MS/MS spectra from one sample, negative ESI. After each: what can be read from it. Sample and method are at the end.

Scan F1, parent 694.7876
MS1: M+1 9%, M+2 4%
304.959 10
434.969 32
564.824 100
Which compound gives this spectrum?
Likely inorganic or metal-containing ion. Observed at 612 s. Energy setting: 35.

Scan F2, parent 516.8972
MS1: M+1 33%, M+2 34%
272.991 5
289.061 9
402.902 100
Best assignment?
Likely inorganic or metal-containing ion. Observed at 614 s. Energy setting: 35.

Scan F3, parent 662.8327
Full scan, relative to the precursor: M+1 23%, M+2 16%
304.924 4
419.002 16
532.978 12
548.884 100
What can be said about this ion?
Likely inorganic or metal-containing ion. Observed at 615 s. Energy setting: 35.

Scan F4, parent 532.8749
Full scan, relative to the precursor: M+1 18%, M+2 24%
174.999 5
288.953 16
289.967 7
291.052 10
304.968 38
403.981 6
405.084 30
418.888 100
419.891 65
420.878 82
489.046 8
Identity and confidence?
Likely inorganic or metal-containing ion. Observed at 616 s. Energy setting: 35.

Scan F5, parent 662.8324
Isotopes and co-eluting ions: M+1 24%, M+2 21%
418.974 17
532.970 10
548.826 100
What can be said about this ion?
Likely inorganic or metal-containing ion. Observed at 617 s. Energy setting: 35.

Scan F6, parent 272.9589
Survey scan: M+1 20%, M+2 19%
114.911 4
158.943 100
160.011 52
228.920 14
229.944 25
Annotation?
Likely inorganic or metal-containing ion. Observed at 618 s. Energy setting: 35.

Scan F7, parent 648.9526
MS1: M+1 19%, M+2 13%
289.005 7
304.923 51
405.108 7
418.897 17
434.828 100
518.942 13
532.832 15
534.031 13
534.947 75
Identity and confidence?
Likely inorganic or metal-containing ion. Observed at 618 s. Energy setting: 35.

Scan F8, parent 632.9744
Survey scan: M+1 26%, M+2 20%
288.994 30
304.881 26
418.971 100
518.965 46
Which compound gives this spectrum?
Likely inorganic or metal-containing ion. Observed at 619 s. Energy setting: 35.

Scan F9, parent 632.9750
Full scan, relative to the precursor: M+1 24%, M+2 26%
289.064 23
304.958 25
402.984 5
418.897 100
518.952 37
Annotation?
Likely inorganic or metal-containing ion. Observed at 623 s. Energy setting: 35.

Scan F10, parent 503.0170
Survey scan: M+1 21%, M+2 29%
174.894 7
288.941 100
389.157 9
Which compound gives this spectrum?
Likely inorganic or metal-containing ion. Observed at 624 s. Energy setting: 35.

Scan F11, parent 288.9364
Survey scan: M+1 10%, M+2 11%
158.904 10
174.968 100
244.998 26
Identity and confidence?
Likely inorganic or metal-containing ion. Observed at 630 s. Energy setting: 35.

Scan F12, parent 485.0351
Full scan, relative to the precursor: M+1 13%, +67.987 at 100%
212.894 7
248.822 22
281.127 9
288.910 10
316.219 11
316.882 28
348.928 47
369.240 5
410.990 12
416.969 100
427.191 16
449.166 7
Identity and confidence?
Likely inorganic or metal-containing ion. Observed at 666 s. Energy setting: 35.

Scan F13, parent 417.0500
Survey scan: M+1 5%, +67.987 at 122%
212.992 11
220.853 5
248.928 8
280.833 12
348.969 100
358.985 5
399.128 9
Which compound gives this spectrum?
Likely inorganic or metal-containing ion. Observed at 666 s. Energy setting: 35.

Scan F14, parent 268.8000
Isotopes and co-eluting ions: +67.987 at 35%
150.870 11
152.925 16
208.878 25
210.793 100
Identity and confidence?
Likely inorganic or metal-containing ion. Observed at 674 s. Energy setting: 35.

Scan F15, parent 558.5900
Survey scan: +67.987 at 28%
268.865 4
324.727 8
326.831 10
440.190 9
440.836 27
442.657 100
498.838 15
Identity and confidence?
Likely inorganic or metal-containing ion. Observed at 674 s. Energy setting: 35.

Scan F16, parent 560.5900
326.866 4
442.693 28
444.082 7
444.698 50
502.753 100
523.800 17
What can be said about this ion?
Likely inorganic or metal-containing ion. The spectrum may be mixed. Observed at 674 s. Energy setting: 35.

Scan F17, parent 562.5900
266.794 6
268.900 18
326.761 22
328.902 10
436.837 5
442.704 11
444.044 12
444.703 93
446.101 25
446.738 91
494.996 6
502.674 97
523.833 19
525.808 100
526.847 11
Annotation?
Likely inorganic or metal-containing ion. The spectrum may be mixed. Observed at 675 s. Energy setting: 35.

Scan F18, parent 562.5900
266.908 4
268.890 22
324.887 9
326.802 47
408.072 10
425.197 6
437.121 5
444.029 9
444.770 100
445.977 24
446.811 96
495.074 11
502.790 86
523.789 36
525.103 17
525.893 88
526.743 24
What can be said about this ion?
Likely inorganic or metal-containing ion. The spectrum may be mixed. Observed at 676 s. Energy setting: 35.

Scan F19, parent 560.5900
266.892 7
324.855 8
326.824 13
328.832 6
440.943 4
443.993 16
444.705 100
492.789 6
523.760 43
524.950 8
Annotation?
Likely inorganic or metal-containing ion. The spectrum may be mixed. Observed at 676 s. Energy setting: 35.

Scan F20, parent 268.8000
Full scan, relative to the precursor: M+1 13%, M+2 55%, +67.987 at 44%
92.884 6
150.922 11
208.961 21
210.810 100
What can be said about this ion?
Likely inorganic or metal-containing ion. Observed at 676 s. Energy setting: 35.

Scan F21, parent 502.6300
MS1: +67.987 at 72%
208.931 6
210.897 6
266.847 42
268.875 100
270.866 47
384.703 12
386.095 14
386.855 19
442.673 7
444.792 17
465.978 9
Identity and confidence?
Likely inorganic or metal-containing ion. Observed at 676 s. Energy setting: 35.

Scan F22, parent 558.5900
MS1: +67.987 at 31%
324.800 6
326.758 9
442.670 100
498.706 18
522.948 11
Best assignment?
Likely inorganic or metal-containing ion. Observed at 679 s. Energy setting: 35.

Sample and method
Listed for the study as a whole: food metagenome, blank sample
MS platform: LTQ-FT (Thermo Fisher Scientific)
Sample: organism: food metagenome; food: Cheese (Parmesan)
Project: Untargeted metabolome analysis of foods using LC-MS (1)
